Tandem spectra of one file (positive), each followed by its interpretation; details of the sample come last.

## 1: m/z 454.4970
160.0761[26] 168.1384[13]
187.0394[29] 282.3147[90][C19H40N+]
283.3154[38] 284.3348[17]
300.3253[1000][C19H42NO+] 301.3276[237]
302.3276[25] 338.3792[21]
365.3578[11] 452.4315[12]
452.5185[274]
Annotation: Tentative composition C30H64NO+. RT = 553 s

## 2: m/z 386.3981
100.1123[14] 269.3118[11]
282.3159[912][C19H40N+] 283.3193[145]
284.3297[1000] 285.3345[217]
286.3441[15] 296.3280[17]
298.3158[14] 300.3259[898][C19H42NO+ (C5H10O lost)]
301.3293[169] 302.3278[20]
323.3386[13] 324.3538[13]
338.3795[35] 368.3862[159]
369.3932[42] 386.3944[34]
Annotation: Tentative composition C24H52NO2+. This ion alone may not settle the call. RT = 562 s

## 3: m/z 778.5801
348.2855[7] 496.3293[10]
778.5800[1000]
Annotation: Likely the lipid HexCer 37:2;O3 (C43H81NO9, [M+Na]+). RT = 554 s

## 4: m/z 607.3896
109.1021[46][C8H13+] 147.1123[43]
251.0477[40][C12H12O4P+] 267.2705[72][C18H35O+]
279.2318[38] 323.1968[65]
324.1977[56] 327.0759[73]
328.0787[46] 383.1408[276][C22H24O4P+]
384.1409[72] 439.2063[416][C26H32O4P+]
440.2027[156] 495.2665[1000][C30H40O4P+]
496.2691[431] 497.2639[40]
551.3261[257] 552.3233[106]
Annotation: Tentative composition C38H56O4P+. This scan alone may not settle the call. RT = 573 s

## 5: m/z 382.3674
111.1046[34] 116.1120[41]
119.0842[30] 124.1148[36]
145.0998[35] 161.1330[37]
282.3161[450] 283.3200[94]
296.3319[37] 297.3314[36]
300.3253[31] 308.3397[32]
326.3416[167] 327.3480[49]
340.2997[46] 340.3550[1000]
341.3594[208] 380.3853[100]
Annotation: Ion formula C24H48NO2+; adduct and structure open. This scan alone may not settle the call. RT = 560 s

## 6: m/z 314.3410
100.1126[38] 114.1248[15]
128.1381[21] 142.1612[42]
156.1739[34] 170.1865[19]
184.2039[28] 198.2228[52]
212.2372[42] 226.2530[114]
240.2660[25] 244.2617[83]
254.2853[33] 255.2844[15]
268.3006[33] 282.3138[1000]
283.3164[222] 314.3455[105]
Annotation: Tentative composition C20H44NO+. This scan alone may not settle the call. RT = 585 s

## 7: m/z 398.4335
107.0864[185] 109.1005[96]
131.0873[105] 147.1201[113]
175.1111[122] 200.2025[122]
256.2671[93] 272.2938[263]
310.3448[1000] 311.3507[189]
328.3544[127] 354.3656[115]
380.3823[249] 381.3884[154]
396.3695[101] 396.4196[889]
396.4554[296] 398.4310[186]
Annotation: Ion formula C26H56NO+; adduct and structure open. This scan alone may not settle the call. RT = 560 s

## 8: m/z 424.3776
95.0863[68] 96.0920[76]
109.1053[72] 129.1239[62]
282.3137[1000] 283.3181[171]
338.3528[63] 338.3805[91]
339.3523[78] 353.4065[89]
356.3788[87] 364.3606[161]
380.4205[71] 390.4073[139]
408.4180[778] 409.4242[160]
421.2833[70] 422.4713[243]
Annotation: Tentative composition C26H50NO3+. RT = 557 s

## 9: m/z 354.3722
228.2319[6][C14H30NO+] 312.3638[10][C21H46N+ (C2H2O lost)]
352.3586[11] 354.3727[1000][C23H48NO+ precursor]
Annotation: C23H48NO+; most likely C23H47NO as [M+H]+. No structure assigned. RT = 558 s

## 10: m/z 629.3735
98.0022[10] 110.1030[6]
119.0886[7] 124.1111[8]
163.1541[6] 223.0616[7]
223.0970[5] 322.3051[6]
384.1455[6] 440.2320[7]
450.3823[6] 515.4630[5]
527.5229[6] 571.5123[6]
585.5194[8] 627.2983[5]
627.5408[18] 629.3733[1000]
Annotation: Tentative composition C38H55NaO4P+. This ion alone may not settle the call. RT = 572 s

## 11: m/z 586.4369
282.1618[18] 286.1565[11]
306.1254[32] 324.2069[23]
342.2188[21] 362.1870[136][C20H29NO3P+]
363.1905[28] 418.2496[389][C24H37NO3P+]
419.2520[93] 420.2552[13]
474.3117[1000][C28H45NO3P+] 475.3150[319]
476.3207[49] 530.3749[314][C32H53NO3P+ (C4H8 lost)]
531.3790[137] 532.3809[17]
586.4354[93][C36H61NO3P+ precursor]
Annotation: C36H61NO3P+; most likely C36H60NO3P as [M+H]+. No structure assigned. Class: Benzene and substituted derivatives. RT = 579 s.
Structure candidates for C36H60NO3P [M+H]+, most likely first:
- CCCCN(CCCC)P(=O)(Oc1ccc(C(C)(C)C)cc1C(C)(C)C)Oc1ccc(C(C)(C)C)cc1C(C)(C)C (in silico) 0.11
- CC(C)(C)c1cc(C(C)(C)C)c(OP(N)(=O)Oc2c(C(C)(C)C)cc(C(C)(C)C)cc2C(C)(C)C)c(C(C)(C)C)c1 (in silico) 0.03
- none of these 0.86

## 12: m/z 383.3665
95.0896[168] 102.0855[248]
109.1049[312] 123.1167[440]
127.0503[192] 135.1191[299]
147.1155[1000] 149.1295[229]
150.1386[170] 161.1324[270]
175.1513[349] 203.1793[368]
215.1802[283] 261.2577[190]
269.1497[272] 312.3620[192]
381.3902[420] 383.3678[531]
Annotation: Tentative composition C28H47+. RT = 587 s

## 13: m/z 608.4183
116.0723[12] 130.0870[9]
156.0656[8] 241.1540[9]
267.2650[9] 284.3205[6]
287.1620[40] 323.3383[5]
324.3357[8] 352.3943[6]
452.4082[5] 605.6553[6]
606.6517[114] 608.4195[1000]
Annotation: Tentative composition C36H60NNaO3P+. This ion alone may not settle the call. RT = 581 s

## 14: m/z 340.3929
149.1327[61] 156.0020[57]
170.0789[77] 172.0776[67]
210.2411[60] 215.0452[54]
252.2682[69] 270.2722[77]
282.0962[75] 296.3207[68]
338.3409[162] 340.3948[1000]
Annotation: Tentative composition C23H50N+. This scan alone may not settle the call. RT = 590 s

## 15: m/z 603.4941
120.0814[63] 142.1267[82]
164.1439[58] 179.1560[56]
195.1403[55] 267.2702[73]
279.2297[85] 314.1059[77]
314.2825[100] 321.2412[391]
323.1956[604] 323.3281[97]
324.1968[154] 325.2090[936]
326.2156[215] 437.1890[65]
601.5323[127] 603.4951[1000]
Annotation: Tentative composition C36H68NaO5+. RT = 569 s

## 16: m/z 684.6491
95.0879[28] 252.2688[137][C17H34N+]
264.2681[407][C18H34N+] 265.2545[206][C18H33O+]
266.2545[32] 270.2777[65]
282.2789[1000][C18H36NO+] 283.2815[235]
300.2894[456][C18H38NO2+] 301.2940[110]
318.2976[44] 384.3829[94][C24H50NO2+]
648.6293[122][C42H82NO3+ (2 H2O lost)] 649.6321[49]
666.6404[344][C42H84NO4+ (H2O lost)] 667.6438[143]
668.6429[60] 684.6506[34][C42H86NO5+ precursor]
Annotation: Tentatively the lipid Cer 42:0;O4 (C42H85NO5, [M+H]+). RT = 552 s

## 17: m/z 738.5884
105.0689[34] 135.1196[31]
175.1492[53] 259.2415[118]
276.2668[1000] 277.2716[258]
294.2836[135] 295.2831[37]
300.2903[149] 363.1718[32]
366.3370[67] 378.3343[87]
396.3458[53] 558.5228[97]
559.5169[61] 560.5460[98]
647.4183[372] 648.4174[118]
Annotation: Ion formula C43H80NO8+; adduct and structure open. This scan alone may not settle the call. RT = 556 s

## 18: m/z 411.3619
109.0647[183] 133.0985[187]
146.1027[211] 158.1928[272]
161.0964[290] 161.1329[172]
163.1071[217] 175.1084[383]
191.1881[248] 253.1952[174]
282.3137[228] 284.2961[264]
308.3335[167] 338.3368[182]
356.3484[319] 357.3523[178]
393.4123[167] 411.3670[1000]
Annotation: Ion formula C29H47O+; adduct and structure open. This scan alone may not settle the call. RT = 576 s

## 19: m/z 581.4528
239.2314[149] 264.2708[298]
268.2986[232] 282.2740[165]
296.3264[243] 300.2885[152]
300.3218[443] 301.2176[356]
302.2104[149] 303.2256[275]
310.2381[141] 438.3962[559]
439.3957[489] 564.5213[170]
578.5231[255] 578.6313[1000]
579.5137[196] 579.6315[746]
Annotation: Ion formula C36H62NaO4+; adduct and structure open. This scan alone may not settle the call. Much of the strong signal is not assigned to this ion. RT = 574 s

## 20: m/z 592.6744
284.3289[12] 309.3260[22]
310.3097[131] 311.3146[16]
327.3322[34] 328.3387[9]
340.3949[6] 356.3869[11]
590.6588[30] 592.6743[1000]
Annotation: Tentative composition C41H86N+. RT = 564 s

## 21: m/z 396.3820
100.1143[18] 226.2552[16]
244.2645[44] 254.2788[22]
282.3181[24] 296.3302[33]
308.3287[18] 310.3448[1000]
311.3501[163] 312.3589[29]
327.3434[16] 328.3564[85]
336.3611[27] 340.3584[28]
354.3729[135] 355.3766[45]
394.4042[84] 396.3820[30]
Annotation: Tentative composition C25H50NO2+. This scan alone may not settle the call. RT = 581 s

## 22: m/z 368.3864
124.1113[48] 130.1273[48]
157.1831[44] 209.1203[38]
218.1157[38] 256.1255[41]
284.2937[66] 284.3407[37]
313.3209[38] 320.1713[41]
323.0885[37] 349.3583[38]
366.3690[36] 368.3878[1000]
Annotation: Tentative composition C24H50NO+. This scan alone may not settle the call. RT = 575 s

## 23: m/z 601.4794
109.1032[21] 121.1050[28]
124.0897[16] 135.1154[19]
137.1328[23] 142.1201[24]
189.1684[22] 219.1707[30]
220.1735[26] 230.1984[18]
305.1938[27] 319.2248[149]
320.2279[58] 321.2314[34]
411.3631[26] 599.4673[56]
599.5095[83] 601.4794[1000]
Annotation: Small ions: 137.1328 C10H17+. RT = 549 s

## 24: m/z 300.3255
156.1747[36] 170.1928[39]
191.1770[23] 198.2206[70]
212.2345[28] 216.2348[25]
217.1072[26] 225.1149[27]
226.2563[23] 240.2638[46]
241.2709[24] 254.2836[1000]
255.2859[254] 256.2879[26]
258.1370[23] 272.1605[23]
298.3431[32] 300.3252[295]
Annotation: Mass differences fit C2H6O to 254.2836. Formula candidates: C19H42NO+, score 0.17. RT = 563 s

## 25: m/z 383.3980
113.1334[35] 115.0689[33]
173.1330[33] 177.1652[35]
214.2147[57] 251.1336[33]
282.3149[1000][C19H40N+] 283.3217[292]
296.3374[72] 306.0740[35]
312.3294[54][C20H42NO+ (C4H9N lost)] 322.3527[57]
340.3914[266] 341.3628[86]
341.4014[75] 380.4336[40]
381.3801[45] 383.4019[583][C24H51N2O+ precursor]
Annotation: Tentative composition C24H51N2O+. This scan alone may not settle the call. RT = 571 s

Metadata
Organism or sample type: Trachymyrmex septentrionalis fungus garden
Mass spectrometer: maXis
This injection: method: C18 reversed phase, ESI positive, maXis Q-TOF; extract: dichloromethane:methanol 2:1; material: fungus garden
Title: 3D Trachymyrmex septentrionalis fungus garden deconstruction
